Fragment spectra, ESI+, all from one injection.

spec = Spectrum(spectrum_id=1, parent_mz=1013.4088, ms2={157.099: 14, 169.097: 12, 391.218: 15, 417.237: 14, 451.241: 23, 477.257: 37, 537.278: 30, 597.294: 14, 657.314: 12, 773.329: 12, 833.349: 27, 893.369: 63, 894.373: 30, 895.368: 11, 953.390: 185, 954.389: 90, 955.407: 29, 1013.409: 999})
Mass differences fit C2H4O2 to 953.390, C6H12O6 to 833.349. Formula: undetermined. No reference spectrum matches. Retention 369 s.

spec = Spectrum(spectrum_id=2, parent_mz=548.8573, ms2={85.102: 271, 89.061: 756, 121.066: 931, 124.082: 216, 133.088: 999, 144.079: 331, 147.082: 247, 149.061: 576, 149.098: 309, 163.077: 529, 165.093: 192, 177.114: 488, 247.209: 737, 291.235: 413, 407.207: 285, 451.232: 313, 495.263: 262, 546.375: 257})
Small ions: 89.061 C4H9O2+, 85.102 C6H13+. Often a marker: 89.061 (polyethylene glycol unit); isomers are possible. Formula: undetermined. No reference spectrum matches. Retention 424 s.

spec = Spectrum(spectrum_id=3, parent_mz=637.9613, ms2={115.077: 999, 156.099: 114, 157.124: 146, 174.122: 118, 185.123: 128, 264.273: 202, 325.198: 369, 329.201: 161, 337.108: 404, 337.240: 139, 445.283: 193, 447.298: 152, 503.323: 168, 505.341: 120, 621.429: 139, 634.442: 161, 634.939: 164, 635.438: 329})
Small ions: 157.124 C9H17O2+, 115.077 C6H11O2+. Formula: undetermined. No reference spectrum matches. Retention 525 s.

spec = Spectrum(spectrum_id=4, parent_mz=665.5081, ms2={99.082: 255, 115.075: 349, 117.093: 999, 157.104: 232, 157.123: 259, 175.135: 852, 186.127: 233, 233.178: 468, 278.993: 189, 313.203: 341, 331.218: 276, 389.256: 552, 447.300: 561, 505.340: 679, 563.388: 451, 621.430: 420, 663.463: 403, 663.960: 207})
Small ions: 117.093 C6H13O2+, 99.082 C6H11O+. Formula: undetermined. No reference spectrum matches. Retention 533 s.

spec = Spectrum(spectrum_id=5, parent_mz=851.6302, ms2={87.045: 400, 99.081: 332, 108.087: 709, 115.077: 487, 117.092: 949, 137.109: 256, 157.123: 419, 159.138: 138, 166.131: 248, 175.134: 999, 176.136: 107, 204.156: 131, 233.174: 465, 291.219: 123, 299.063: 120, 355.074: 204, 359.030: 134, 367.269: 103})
Small ions: 137.109 C8H13N2+, 87.045 C4H7O2+. Formula: undetermined. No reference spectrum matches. Retention 621 s.

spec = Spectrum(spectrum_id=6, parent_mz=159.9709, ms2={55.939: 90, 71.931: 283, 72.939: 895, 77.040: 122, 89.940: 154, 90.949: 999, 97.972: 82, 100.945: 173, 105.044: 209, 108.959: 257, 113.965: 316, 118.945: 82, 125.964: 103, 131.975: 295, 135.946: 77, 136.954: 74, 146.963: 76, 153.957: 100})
Reads as inorganic or metal-containing ion. Retention 751 s.

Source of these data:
Organism or sample type: Homo sapiens
Instrument: maXis
Preparation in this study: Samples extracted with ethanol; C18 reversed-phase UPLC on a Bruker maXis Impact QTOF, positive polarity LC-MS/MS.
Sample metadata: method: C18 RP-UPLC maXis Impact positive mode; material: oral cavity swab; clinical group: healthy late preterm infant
